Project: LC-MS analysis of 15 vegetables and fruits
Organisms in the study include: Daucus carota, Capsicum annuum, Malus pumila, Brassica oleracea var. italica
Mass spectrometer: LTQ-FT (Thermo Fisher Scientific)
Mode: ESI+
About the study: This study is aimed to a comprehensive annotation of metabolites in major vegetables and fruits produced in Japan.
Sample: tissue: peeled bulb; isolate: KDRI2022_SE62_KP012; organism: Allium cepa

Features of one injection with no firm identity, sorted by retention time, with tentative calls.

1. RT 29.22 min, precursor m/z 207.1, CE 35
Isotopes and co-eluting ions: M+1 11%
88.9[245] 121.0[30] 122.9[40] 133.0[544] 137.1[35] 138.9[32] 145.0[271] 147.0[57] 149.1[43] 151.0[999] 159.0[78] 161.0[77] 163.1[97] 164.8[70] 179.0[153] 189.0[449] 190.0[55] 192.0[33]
Tentative composition C11H15N2O2+. The call may need more than this one scan.

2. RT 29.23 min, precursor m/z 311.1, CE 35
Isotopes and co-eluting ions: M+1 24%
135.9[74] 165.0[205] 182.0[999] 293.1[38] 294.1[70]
Tentative composition C14H19N2O6+. The call may need more than this one scan.

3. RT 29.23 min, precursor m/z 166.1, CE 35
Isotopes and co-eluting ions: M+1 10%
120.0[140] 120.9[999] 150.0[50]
Tentative composition C9H12NO2+. The call may need more than this one scan.

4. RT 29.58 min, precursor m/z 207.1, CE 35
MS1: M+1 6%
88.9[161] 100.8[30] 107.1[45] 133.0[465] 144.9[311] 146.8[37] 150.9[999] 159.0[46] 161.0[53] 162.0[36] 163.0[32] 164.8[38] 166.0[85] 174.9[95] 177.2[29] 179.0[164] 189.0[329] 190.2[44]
Tentative composition C11H15N2O2+. The call may need more than this one scan.

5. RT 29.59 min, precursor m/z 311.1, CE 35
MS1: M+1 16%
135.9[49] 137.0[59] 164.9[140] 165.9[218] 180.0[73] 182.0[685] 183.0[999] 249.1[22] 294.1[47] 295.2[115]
Tentative composition C14H19N2O6+. The call may need more than this one scan.

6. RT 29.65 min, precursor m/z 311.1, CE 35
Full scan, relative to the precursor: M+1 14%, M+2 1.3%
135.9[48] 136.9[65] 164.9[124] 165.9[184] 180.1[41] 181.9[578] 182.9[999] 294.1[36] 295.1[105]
Tentative composition C14H19N2O6+. The call may need more than this one scan.

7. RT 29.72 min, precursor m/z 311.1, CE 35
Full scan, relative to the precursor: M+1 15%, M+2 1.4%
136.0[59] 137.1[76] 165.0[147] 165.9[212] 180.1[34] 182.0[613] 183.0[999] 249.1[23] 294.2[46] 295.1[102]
Tentative composition C14H19N2O6+. The call may need more than this one scan.

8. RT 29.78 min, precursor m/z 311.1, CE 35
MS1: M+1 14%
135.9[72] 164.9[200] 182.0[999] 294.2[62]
Tentative composition C14H19N2O6+. The call may need more than this one scan.

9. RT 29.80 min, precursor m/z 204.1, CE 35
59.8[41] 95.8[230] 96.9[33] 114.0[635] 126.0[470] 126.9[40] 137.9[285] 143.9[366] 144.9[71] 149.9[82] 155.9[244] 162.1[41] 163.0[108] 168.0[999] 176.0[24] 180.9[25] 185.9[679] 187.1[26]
Tentative composition C8H14NO5+. The call may need more than this one scan.

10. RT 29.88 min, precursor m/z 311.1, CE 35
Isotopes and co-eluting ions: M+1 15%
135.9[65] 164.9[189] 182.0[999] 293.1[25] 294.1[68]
Tentative composition C14H19N2O6+. The call may need more than this one scan.

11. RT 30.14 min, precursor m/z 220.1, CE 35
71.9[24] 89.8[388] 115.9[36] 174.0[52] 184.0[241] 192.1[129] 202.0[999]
Tentative composition C9H18NO5+. The call may need more than this one scan.

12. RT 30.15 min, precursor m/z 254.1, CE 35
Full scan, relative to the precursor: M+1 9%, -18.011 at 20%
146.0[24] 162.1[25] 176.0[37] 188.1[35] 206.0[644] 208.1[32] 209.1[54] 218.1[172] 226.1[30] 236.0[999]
Tentative composition C12H16NO5+. The call may need more than this one scan.

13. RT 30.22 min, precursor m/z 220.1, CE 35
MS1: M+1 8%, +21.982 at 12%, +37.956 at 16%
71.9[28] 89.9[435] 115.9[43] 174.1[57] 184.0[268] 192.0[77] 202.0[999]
Tentative composition C9H18NO5+. The call may need more than this one scan.

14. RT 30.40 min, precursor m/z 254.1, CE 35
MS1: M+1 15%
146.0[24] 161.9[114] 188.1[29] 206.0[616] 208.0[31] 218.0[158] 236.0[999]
Tentative composition C12H16NO5+. The call may need more than this one scan.

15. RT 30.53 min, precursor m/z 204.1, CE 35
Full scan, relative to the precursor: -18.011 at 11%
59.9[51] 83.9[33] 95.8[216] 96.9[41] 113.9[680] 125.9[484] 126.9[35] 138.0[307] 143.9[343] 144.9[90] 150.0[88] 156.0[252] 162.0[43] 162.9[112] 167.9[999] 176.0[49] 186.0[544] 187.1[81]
Tentative composition C8H14NO5+. The call may need more than this one scan.
